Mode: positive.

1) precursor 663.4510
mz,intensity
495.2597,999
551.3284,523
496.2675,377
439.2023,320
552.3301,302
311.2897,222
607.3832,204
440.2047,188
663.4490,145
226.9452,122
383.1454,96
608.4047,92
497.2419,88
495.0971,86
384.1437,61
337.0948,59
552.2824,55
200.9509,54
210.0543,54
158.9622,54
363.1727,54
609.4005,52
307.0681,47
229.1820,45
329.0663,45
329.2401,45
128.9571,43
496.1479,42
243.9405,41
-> Composition C42H64O4P+; not identified further. A better scan would help confirm this. Some main peaks are unassigned, so the spectrum may be mixed. Eluted at 9.9 min.

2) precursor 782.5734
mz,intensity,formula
184.0733,999,C5H15NO4P+
146.9832,861,
599.4909,190,
598.4861,137,
723.4914,137,C41H72O8P+ (loss of C3H9N)
782.5679,137,precursor
599.5552,125,
722.4963,117,
598.5554,116,C40H72NO2+ (loss of C4H9O6P)
722.5518,116,
226.9488,112,
577.5254,112,C34H74O4P+
724.4427,109,
164.9908,94,
216.9293,90,
600.5173,85,
724.5320,80,C41H75NO7P+ (loss of C3H6O)
601.5543,78,C40H73O3+ (loss of C4H8NO5P)
578.5171,75,
600.4713,74,
739.4432,69,
722.4050,64,
200.9565,61,
207.0065,61,
467.2548,58,C25H40O6P+
694.5684,58,
499.3946,57,
243.9350,55,
135.8439,53,
579.5231,53,
147.9762,53,
146.9538,52,
779.4760,50,
598.4326,49,
-> Likely the lipid PC 36:4 (C44H80NO8P, [M+H]+). A better scan would help confirm this. Eluted at 10.1 min.

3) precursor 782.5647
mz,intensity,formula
184.0731,999,
146.9832,734,
226.9486,250,
724.5228,200,
598.5507,187,
722.5391,181,C40H78NNaO6P+ (loss of C2H4O2)
599.4926,175,
723.5462,166,
782.5620,157,precursor
598.5068,152,
723.4858,149,C39H73NaO8P+ (loss of C3H9N)
599.5657,127,
216.9200,98,
600.5063,92,
577.4510,82,
725.5310,82,
577.5403,78,
234.9186,74,
715.5734,74,
559.5900,71,
723.3808,69,
725.4795,67,
186.0844,66,
722.4949,63,
525.4474,62,
164.9760,59,
340.9487,59,
130.9760,58,
158.9645,58,
578.5140,55,
577.4984,55,
-> Ion formula probably C42H82NNaO8P+. Likely class: Glycerophospholipids. Eluted at 10.2 min.

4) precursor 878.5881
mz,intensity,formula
810.5930,999,
146.9836,928,
751.5220,432,
811.5837,364,
627.5338,328,
226.9514,265,
628.5304,239,
200.9483,237,
752.4777,188,
625.5141,183,
808.5854,183,
809.5875,178,
812.5993,169,
752.5192,159,
605.5480,154,
812.5313,149,
812.4925,146,
811.5028,136,
753.5024,134,
606.5625,122,
626.5097,117,
753.5498,108,
749.4945,107,
810.4586,102,
270.9655,95,
627.4184,85,
336.9190,83,
811.4221,82,
810.3873,79,
474.9268,75,
751.3794,74,
751.4308,72,
265.2453,71,
146.9539,62,CNaO7+
404.8963,60,
750.5193,60,
-> Ion formula probably C47H86NNaO10P+. Another ion of the same compound would help confirm this. Eluted at 10.2 min.

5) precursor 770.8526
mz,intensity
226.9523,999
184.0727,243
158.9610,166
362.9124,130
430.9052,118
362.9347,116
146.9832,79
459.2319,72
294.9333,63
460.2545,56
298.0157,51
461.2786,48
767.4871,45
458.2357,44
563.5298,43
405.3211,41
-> Probably not a sample metabolite as such: salt cluster ion, C11H7O18F6Na10+. A better scan would help confirm this. Eluted at 10.6 min.

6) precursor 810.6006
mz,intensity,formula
146.9836,999,
184.0733,341,C5H15NO4P+
627.5322,312,C41H71O4+ (loss of C5H14NO4P)
810.5976,256,precursor
751.5275,227,C43H76O8P+ (loss of C3H9N)
605.5475,164,C39H73O4+
628.5416,155,
752.5276,121,C42H75NO8P+ (loss of C4H10)
200.9483,89,
164.9926,80,
625.5135,58,
606.5421,58,
749.5039,51,
627.4555,47,
753.5412,45,C43H78O8P+ (loss of C3H7N)
526.2573,44,
750.4971,44,
629.5350,41,
467.2546,41,C25H40O6P+
-> Likely the lipid PC 38:4 (C46H84NO8P, [M+H]+). A better scan would help confirm this. Eluted at 10.7 min.

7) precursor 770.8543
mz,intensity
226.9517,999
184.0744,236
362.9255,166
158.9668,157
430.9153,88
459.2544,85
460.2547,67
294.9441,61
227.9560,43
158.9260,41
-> Probably not a sample metabolite as such: salt cluster ion, C11H7O18F6Na10+. Eluted at 10.7 min.

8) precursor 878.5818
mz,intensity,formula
810.5864,999,
146.9843,978,
627.5341,501,
751.5272,490,
811.6005,375,
200.9550,272,C4H3NaO6P+
605.5545,270,C39H73O4+
226.9481,211,
811.5151,184,
628.5321,165,
812.5854,149,
752.5438,133,
270.9778,126,
603.4948,123,
809.5914,119,
876.6932,118,
336.9172,111,
810.3907,105,
111.1227,95,
164.9920,91,C2H7NaO5P+
875.7471,89,
808.5790,86,
270.9384,85,
812.4929,85,
625.5101,82,
135.0985,81,
751.4380,76,
289.1921,74,
317.2483,73,C21H33O2+
626.5316,70,
404.9077,68,
606.5560,68,
813.6030,68,
749.4915,66,
608.8695,60,
362.9185,59,
-> Ion formula probably C47H86NNaO10P+. Another ion of the same compound would help confirm this. Eluted at 10.8 min.

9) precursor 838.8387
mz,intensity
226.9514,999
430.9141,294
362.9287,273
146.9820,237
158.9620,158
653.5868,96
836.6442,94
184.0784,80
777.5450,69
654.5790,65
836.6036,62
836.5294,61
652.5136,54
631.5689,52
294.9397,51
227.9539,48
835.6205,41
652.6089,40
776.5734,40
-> Probably not a sample metabolite as such: salt cluster ion, C12H8O20F6Na11+. A better scan would help confirm this. Eluted at 10.8 min.

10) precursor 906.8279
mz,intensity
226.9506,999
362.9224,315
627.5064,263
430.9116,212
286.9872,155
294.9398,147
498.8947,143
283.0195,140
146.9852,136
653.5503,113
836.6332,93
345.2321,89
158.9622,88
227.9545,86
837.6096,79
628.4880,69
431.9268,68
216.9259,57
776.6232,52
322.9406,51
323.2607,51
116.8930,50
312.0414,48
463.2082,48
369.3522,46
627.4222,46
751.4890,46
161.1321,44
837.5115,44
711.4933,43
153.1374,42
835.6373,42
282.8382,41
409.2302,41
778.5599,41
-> Probably not a sample metabolite as such: salt cluster ion, C13H9O22F6Na12+. A better scan would help confirm this. Eluted at 10.8 min.

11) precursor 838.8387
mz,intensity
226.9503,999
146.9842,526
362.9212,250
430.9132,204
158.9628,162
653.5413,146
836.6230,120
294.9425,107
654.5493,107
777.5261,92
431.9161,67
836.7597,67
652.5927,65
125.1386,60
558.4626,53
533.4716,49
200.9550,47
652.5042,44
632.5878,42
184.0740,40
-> Probably not a sample metabolite as such: salt cluster ion, C12H8O20F6Na11+. A better scan would help confirm this. Eluted at 10.9 min.

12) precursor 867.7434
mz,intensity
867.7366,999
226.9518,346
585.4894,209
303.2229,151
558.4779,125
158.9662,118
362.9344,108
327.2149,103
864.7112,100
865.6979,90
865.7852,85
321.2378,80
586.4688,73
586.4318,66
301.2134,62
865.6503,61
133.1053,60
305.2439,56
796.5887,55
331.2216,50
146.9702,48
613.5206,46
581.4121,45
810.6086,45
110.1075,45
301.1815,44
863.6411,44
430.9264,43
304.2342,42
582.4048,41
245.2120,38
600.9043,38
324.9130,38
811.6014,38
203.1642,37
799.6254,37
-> Ion formula probably C56H99O6+. Eluted at 11.0 min.

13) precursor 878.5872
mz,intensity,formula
810.5923,999,
146.9815,949,
751.5234,526,
627.5305,453,
811.5987,350,
226.9492,319,
605.5485,300,
752.5153,232,
751.4645,197,
606.5560,163,
628.5357,160,
625.5146,126,
628.4818,113,
808.5898,110,
749.5286,105,
626.5239,104,
812.6193,85,
467.2397,84,
809.5954,84,
811.4578,83,
625.4388,76,
200.9509,74,
526.2692,72,
164.9958,70,
812.5270,65,
294.9290,64,
626.4900,63,
303.1897,62,
750.4872,62,
607.5726,60,C41H76NaO+
808.5316,60,
813.5873,59,
286.9887,57,
404.9017,55,
596.4956,55,
362.9337,54,
-> Ion formula probably C47H86NNaO10P+. Another ion of the same compound would help confirm this. Eluted at 11.3 min.

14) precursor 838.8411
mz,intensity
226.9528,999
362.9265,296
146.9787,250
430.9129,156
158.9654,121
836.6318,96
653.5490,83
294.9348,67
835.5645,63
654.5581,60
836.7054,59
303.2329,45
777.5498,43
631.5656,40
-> Probably not a sample metabolite as such: salt cluster ion, C12H8O20F6Na11+. Eluted at 11.4 min.

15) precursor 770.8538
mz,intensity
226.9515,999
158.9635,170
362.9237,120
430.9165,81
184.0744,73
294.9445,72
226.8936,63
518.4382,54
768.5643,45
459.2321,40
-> Probably not a sample metabolite as such: salt cluster ion, C11H7O18F6Na10+. A better scan would help confirm this. Eluted at 11.4 min.

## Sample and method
MS platform: maXis
Run details: method: positive mode LC-MS/MS, maXis; run type: blank
Study: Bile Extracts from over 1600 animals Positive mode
Tags: Bile Acids, Animals, Bile Salts
